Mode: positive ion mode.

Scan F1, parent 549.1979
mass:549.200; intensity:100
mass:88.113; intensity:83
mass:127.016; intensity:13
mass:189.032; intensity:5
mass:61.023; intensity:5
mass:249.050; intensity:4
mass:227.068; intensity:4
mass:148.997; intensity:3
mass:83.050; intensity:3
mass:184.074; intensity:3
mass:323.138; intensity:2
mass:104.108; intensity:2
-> Tentative composition C22H40NaO10P2+. Another ion of the same compound would help confirm this. Retention 2.2 min.

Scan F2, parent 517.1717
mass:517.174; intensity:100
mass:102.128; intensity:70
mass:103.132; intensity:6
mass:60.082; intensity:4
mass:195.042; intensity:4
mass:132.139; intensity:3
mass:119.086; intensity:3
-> Low-mass fragments fit 102.128 C6H16N+, 60.082 C3H10N+. Formula: undetermined. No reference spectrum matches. Retention 2.2 min.

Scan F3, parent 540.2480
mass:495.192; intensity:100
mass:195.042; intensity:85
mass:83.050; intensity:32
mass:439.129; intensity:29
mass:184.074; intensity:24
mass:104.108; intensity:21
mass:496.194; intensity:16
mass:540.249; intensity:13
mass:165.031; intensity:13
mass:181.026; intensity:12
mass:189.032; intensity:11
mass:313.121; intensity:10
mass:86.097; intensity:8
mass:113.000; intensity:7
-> Losses from the precursor: C2H7N to 495.192. Low-mass fragments fit 104.108 C5H14NO+, 86.097 C5H12N+. Formula: undetermined. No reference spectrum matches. Retention 2.2 min.

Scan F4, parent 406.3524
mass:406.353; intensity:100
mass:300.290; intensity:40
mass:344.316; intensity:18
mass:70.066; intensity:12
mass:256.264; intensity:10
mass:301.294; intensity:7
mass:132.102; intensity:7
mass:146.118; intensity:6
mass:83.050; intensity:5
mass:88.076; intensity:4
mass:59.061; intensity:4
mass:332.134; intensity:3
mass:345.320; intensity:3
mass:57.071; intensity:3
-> Tentatively CCCCCCCCCCCCN(CCOCCO)CCOCCOCCO or a related isomer (C22H47NO5, [M+H]+). Confidence 0.68. Retention 2.2 min.
Fragment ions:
- 57.071 = C4H9+
- 70.066 = C4H8N+
- 83.050 = C5H7O+
- 88.076 = C4H10NO+
- 132.102 = C6H14NO2+
- 146.118 = C7H16NO2+
- 256.264 = C16H34NO+
- 300.290 = C18H38NO2+
- 344.316 = C20H42NO3+
- 406.353 = precursor
Candidates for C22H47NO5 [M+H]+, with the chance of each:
- CCCCCCCCCCCCN(CCOCCO)CCOCCOCCO (68%)
- CCCCCCCCCCCCN(CCO)CCOCCOCCOCCO (3%)
- something else (29%)

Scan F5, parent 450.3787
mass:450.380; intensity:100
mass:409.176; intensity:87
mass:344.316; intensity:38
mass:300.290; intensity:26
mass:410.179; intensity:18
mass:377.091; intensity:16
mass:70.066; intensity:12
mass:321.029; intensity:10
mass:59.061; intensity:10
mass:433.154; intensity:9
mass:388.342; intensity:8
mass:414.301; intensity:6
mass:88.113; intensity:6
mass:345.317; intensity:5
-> C24H52NO6+; most likely C24H51NO6 as [M+H]+. No structure assigned. Retention 2.2 min.

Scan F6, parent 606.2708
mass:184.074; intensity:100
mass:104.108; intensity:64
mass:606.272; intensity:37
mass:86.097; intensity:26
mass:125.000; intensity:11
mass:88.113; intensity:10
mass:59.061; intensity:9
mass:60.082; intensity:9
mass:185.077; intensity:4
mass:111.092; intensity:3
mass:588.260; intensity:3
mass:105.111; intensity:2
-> Low-mass fragments fit 104.108 C5H14NO+, 88.113 C5H14N+, 86.097 C5H12N+, 60.082 C3H10N+, 59.061 C2H7N2+. Formula: undetermined. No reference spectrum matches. Retention 2.2 min.

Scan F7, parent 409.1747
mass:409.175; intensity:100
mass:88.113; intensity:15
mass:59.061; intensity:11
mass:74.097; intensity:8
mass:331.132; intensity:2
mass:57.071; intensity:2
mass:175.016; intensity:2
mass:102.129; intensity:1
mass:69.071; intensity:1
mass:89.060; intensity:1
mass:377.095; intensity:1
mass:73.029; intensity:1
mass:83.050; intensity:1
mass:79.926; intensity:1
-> Losses from the precursor: C6H6 to 331.132. Low-mass fragments fit 102.129 C6H16N+, 89.060 C4H9O2+, 88.113 C5H14N+, 74.097 C4H12N+, 73.029 C3H5O2+, 69.071 C5H9+, 59.061 C2H7N2+, 57.071 C4H9+. Candidate ion formulas, none certain: C23H25N2O5+ (90% of fragment height). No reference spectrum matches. Retention 2.2 min.

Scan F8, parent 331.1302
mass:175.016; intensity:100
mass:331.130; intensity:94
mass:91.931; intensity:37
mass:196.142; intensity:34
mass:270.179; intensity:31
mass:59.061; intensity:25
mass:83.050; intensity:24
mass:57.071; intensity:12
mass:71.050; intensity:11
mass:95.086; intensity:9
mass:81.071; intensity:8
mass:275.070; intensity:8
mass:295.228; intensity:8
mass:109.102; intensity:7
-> Tentative composition C12H24N2NaO5S+. This spectrum alone may not be enough to confirm it. Confidence 0.61. Retention 2.2 min.
Fragment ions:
- 57.071 = C4H9+
- 59.061 = C2H7N2+
- 71.050 = C4H7O+
- 81.071 = C6H9+
- 83.050 = C5H7O+
- 95.086 = C7H11+
- 109.102 = C8H13+
- 275.070 = C8H16N2NaO5S+
- 331.130 = precursor

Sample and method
Sample origin: Homo sapiens
MS platform: Q-Exactive
Preparation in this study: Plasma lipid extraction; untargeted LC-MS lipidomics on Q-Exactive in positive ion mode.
Study design: Untargeted plasma lipidomics of participants with early-stage lung cancer and normal controls, to find lipid biomarkers for early detection. Runs are positive-mode LC-MS of plasma from an exploratory cohort.
Sample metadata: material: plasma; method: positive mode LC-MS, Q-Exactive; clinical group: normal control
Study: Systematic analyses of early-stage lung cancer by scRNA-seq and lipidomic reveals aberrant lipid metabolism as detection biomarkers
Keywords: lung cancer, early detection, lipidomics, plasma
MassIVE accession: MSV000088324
